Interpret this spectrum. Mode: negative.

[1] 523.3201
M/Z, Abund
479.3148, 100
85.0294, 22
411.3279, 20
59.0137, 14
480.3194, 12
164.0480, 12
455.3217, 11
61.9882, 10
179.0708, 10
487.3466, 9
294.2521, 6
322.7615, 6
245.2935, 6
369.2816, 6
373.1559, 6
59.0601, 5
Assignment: By mass alone: 85.0294 C4H5O2-, 59.0137 C2H3O2-. CE 27.5.

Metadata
Study organism: Callistemon rigidus
MS platform: Q Exactive
Project: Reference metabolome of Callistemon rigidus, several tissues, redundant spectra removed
